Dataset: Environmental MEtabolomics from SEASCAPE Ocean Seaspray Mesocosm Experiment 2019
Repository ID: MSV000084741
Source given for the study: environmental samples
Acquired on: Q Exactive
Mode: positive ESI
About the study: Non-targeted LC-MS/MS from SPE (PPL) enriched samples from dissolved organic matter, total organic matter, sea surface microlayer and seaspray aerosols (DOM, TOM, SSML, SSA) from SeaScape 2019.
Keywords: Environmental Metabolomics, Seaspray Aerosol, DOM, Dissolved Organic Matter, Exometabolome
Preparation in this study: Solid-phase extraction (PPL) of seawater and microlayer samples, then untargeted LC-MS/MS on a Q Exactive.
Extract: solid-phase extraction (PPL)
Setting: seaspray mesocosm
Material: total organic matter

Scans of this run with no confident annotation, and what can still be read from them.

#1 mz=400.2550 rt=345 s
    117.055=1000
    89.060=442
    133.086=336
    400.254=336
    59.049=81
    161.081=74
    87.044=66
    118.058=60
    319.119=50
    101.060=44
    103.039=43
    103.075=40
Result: C17H38NO9+; most likely C17H34O9 as [M+NH4]+. No structure assigned. Likely class: Carboxylic acids and derivatives.
Peak assignments: m/z 59.049 C3H7O+ | m/z 87.044 C4H7O2+ | m/z 89.060 C4H9O2+ | m/z 101.060 C5H9O2+ | m/z 103.039 C4H7O3+ | m/z 103.075 C5H11O2+ | m/z 117.055 C5H9O3+ | m/z 133.086 C6H13O3+ | m/z 161.081 C7H13O4+ | m/z 400.254 C17H38NO9+ precursor
Possible structures for C17H34O9 [M+NH4]+ (probability): CCOCCOCCOCCOCCOCCOCCOCC(=O)OC: 50% | CCOC(=O)CCOCCOCCOCCOCCOCCOCCO: 14% | not listed: 36%

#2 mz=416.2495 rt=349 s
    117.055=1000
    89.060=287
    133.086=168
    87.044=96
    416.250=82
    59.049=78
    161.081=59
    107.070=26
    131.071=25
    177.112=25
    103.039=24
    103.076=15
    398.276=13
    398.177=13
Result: Likely COC(=O)COCCOCCOCCOCCOCCOCCOCCO (C17H34O10, [M+NH4]+). Likely class: Carboxylic acids and derivatives.
Peak assignments: m/z 59.049 C3H7O+ | m/z 87.044 C4H7O2+ | m/z 89.060 C4H9O2+ | m/z 117.055 C5H9O3+ | m/z 133.086 C6H13O3+ | m/z 161.081 C7H13O4+ | m/z 416.250 C17H38NO10+ precursor
Possible structures for C17H34O10 [M+NH4]+ (probability): COC(=O)COCCOCCOCCOCCOCCOCCOCCO: 70% | O=C(O)CCOCCOCCOCCOCCOCCOCCOCCO: 4% | not listed: 26%

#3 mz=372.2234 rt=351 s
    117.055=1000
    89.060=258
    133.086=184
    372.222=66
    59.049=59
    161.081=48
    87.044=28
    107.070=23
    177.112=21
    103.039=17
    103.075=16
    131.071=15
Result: Likely COC(=O)COCCOCCOCCOCCOCCOCCO (C15H30O9, [M+NH4]+). Likely class: Carboxylic acids and derivatives.
Peak assignments: m/z 59.049 C3H7O+ | m/z 89.060 C4H9O2+ | m/z 117.055 C5H9O3+ | m/z 133.086 C6H13O3+ | m/z 161.081 C7H13O4+ | m/z 372.222 C15H34NO9+ precursor
Possible structures for C15H30O9 [M+NH4]+ (probability): COC(=O)COCCOCCOCCOCCOCCOCCO: 73% | O=C(O)CCOCCOCCOCCOCCOCCOCCO: 5% | not listed: 22%

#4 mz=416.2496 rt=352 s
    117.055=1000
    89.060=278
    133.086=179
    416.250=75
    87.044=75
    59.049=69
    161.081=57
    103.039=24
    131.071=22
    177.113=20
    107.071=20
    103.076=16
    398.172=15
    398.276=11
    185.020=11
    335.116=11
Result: Likely COC(=O)COCCOCCOCCOCCOCCOCCOCCO (C17H34O10, [M+NH4]+). Likely class: Carboxylic acids and derivatives.
Peak assignments: m/z 59.049 C3H7O+ | m/z 87.044 C4H7O2+ | m/z 89.060 C4H9O2+ | m/z 117.055 C5H9O3+ | m/z 133.086 C6H13O3+ | m/z 161.081 C7H13O4+ | m/z 416.250 C17H38NO10+ precursor
Possible structures for C17H34O10 [M+NH4]+ (probability): COC(=O)COCCOCCOCCOCCOCCOCCOCCO: 70% | O=C(O)CCOCCOCCOCCOCCOCCOCCOCCO: 4% | not listed: 26%

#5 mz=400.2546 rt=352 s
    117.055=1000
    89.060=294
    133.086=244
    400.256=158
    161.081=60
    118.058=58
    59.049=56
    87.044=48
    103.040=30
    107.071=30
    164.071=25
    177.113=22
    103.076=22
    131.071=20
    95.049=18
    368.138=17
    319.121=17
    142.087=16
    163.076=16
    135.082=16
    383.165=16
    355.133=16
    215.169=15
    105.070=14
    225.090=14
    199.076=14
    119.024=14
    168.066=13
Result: C17H38NO9+; most likely C17H34O9 as [M+NH4]+. No structure assigned. Likely class: Carboxylic acids and derivatives.
Peak assignments: m/z 59.049 C3H7O+ | m/z 87.044 C4H7O2+ | m/z 89.060 C4H9O2+ | m/z 117.055 C5H9O3+ | m/z 133.086 C6H13O3+ | m/z 161.081 C7H13O4+ | m/z 400.256 C17H38NO9+ precursor
Possible structures for C17H34O9 [M+NH4]+ (probability): CCOCCOCCOCCOCCOCCOCCOCC(=O)OC: 50% | CCOC(=O)CCOCCOCCOCCOCCOCCOCCO: 14% | not listed: 36%

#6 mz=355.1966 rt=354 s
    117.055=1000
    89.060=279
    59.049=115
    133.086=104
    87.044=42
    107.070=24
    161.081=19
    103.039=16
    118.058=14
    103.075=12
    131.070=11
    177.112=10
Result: Tentatively COC(=O)COCCOCCOCCOCCOCCOCCO (C15H30O9, [M+H]+). Likely class: Carboxylic acids and derivatives.
Peak assignments: m/z 59.049 C3H7O+ | m/z 87.044 C4H7O2+ | m/z 89.060 C4H9O2+ | m/z 117.055 C5H9O3+ | m/z 133.086 C6H13O3+
Possible structures for C15H30O9 [M+H]+ (probability): COC(=O)COCCOCCOCCOCCOCCOCCO: 62% | not listed: 38%

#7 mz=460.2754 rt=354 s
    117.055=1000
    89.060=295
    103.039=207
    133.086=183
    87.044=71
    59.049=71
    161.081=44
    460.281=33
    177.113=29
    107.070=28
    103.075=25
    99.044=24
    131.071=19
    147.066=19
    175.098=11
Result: Likely COC(=O)COCCOCCOCCOCCOCCOCCOCCOCCO (C19H38O11, [M+NH4]+). Likely class: Carboxylic acids and derivatives.
Peak assignments: m/z 59.049 C3H7O+ | m/z 87.044 C4H7O2+ | m/z 89.060 C4H9O2+ | m/z 103.039 C4H7O3+ | m/z 117.055 C5H9O3+ | m/z 133.086 C6H13O3+ | m/z 161.081 C7H13O4+
Possible structures for C19H38O11 [M+NH4]+ (probability): COC(=O)COCCOCCOCCOCCOCCOCCOCCOCCO: 73% | O=C(O)CCOCCOCCOCCOCCOCCOCCOCCOCCO: 5% | not listed: 22%

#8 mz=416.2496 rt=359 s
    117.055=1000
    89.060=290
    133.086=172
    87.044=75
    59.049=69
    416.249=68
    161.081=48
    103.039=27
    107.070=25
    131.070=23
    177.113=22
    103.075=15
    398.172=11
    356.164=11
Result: Likely COC(=O)COCCOCCOCCOCCOCCOCCOCCO (C17H34O10, [M+NH4]+). Likely class: Carboxylic acids and derivatives.
Peak assignments: m/z 59.049 C3H7O+ | m/z 87.044 C4H7O2+ | m/z 89.060 C4H9O2+ | m/z 117.055 C5H9O3+ | m/z 133.086 C6H13O3+ | m/z 161.081 C7H13O4+ | m/z 416.249 C17H38NO10+ precursor
Possible structures for C17H34O10 [M+NH4]+ (probability): COC(=O)COCCOCCOCCOCCOCCOCCOCCO: 70% | O=C(O)CCOCCOCCOCCOCCOCCOCCOCCO: 4% | not listed: 26%

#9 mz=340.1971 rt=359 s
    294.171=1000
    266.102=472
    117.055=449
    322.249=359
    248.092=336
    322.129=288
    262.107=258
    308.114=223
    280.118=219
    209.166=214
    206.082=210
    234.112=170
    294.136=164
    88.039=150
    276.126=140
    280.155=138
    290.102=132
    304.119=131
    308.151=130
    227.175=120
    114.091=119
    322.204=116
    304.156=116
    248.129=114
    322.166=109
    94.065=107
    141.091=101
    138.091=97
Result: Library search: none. Formula: undetermined. Low-mass fragments fit 138.091 C8H12NO+, 117.055 C5H9O3+, 114.091 C6H12NO+, 94.065 C6H8N+, 88.039 C3H6NO2+.

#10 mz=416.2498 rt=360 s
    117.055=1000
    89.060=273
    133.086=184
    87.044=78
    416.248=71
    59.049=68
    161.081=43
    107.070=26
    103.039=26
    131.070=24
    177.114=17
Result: Likely COC(=O)COCCOCCOCCOCCOCCOCCOCCO (C17H34O10, [M+NH4]+). Likely class: Carboxylic acids and derivatives.
Peak assignments: m/z 59.049 C3H7O+ | m/z 87.044 C4H7O2+ | m/z 89.060 C4H9O2+ | m/z 117.055 C5H9O3+ | m/z 133.086 C6H13O3+ | m/z 161.081 C7H13O4+ | m/z 416.248 C17H38NO10+ precursor
Possible structures for C17H34O10 [M+NH4]+ (probability): COC(=O)COCCOCCOCCOCCOCCOCCOCCO: 70% | O=C(O)CCOCCOCCOCCOCCOCCOCCOCCO: 4% | not listed: 26%

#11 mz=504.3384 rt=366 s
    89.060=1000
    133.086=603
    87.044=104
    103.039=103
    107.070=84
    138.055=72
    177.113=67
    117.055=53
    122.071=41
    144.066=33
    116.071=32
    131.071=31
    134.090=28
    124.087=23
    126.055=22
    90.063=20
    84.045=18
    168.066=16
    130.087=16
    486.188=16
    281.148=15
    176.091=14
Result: C22H50NO11+; most likely C22H46O11 as [M+NH4]+. No structure assigned. Likely class: Organooxygen compounds.
Peak assignments: m/z 87.044 C4H7O2+ | m/z 89.060 C4H9O2+ | m/z 103.039 C4H7O3+ | m/z 107.070 C4H11O3+ | m/z 117.055 C5H9O3+ | m/z 133.086 C6H13O3+ | m/z 177.113 C8H17O4+
Possible structures for C22H46O11 [M+NH4]+ (probability): CCOCCOCCOCCOCCOCCOCCOCCOCCOCCOCCO: 10% | OCCOCCOCCOCCOCCCCOCCOCCOCCOCCOCCO: 7% | not listed: 83%

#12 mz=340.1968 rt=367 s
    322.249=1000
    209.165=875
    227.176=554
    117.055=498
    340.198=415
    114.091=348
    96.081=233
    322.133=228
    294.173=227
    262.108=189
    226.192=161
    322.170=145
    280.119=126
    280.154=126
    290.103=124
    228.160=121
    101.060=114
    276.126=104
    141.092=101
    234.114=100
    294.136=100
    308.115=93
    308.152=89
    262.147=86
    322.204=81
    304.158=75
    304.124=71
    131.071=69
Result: Ion formula probably C14H30NO8+. This spectrum alone may not be enough to confirm it.

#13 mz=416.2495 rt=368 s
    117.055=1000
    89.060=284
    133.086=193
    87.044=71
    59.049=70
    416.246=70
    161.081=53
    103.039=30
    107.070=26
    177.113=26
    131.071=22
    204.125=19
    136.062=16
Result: Likely COC(=O)COCCOCCOCCOCCOCCOCCOCCO (C17H34O10, [M+NH4]+). Likely class: Carboxylic acids and derivatives.
Peak assignments: m/z 59.049 C3H7O+ | m/z 87.044 C4H7O2+ | m/z 89.060 C4H9O2+ | m/z 117.055 C5H9O3+ | m/z 133.086 C6H13O3+ | m/z 161.081 C7H13O4+ | m/z 416.246 C17H38NO10+ precursor
Possible structures for C17H34O10 [M+NH4]+ (probability): COC(=O)COCCOCCOCCOCCOCCOCCOCCO: 70% | O=C(O)CCOCCOCCOCCOCCOCCOCCOCCO: 4% | not listed: 26%

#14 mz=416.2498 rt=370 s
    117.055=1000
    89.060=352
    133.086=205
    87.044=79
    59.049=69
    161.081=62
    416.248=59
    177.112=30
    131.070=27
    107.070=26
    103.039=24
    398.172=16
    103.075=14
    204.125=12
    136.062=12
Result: Likely COC(=O)COCCOCCOCCOCCOCCOCCOCCO (C17H34O10, [M+NH4]+). Likely class: Carboxylic acids and derivatives.
Peak assignments: m/z 59.049 C3H7O+ | m/z 87.044 C4H7O2+ | m/z 89.060 C4H9O2+ | m/z 117.055 C5H9O3+ | m/z 133.086 C6H13O3+ | m/z 161.081 C7H13O4+ | m/z 416.248 C17H38NO10+ precursor
Possible structures for C17H34O10 [M+NH4]+ (probability): COC(=O)COCCOCCOCCOCCOCCOCCOCCO: 70% | O=C(O)CCOCCOCCOCCOCCOCCOCCOCCO: 4% | not listed: 26%

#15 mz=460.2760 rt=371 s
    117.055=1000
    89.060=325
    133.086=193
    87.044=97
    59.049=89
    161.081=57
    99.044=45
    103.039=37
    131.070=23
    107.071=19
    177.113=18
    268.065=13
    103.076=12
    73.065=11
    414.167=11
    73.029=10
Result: Likely COC(=O)COCCOCCOCCOCCOCCOCCOCCOCCO (C19H38O11, [M+NH4]+). Likely class: Carboxylic acids and derivatives.
Peak assignments: m/z 59.049 C3H7O+ | m/z 87.044 C4H7O2+ | m/z 89.060 C4H9O2+ | m/z 99.044 C5H7O2+ | m/z 117.055 C5H9O3+ | m/z 133.086 C6H13O3+ | m/z 161.081 C7H13O4+
Possible structures for C19H38O11 [M+NH4]+ (probability): COC(=O)COCCOCCOCCOCCOCCOCCOCCOCCO: 73% | O=C(O)CCOCCOCCOCCOCCOCCOCCOCCOCCO: 5% | not listed: 22%
